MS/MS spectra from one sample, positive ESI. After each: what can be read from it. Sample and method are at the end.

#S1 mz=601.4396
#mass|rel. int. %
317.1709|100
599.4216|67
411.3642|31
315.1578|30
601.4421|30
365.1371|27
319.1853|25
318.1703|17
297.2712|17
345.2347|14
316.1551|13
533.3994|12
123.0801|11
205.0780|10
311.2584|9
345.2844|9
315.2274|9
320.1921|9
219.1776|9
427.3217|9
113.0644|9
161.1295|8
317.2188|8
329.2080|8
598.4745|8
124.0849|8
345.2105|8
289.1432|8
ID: Best ion formula, uncertain: C35H62NaO6+. This ion alone may not settle the call. Eluted at 10.7 min.

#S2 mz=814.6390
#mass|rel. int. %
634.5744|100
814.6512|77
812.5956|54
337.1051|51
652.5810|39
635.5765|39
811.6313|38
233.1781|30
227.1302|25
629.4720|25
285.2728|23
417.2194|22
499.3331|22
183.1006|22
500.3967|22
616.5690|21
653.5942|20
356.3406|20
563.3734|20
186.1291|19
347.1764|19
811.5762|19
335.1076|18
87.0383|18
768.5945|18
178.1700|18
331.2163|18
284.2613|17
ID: Best ion formula, uncertain: C46H88NO10+. Eluted at 10.6 min.

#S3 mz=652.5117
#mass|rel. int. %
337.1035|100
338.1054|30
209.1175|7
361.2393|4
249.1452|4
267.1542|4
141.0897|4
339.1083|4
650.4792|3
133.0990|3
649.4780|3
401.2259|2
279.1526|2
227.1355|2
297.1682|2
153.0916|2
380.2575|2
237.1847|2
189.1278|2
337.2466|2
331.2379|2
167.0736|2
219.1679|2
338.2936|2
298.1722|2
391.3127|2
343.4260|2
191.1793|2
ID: Best ion formula, uncertain: C38H70NO7+. This ion alone may not settle the call. Eluted at 10.6 min.

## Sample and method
Species: Homo sapiens
MS platform: maXis
Study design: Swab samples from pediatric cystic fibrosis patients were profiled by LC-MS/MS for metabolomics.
Method: maXis LC-MS/MS
Clinical group: pediatric cystic fibrosis
Study: Pediatric CF samples
Repository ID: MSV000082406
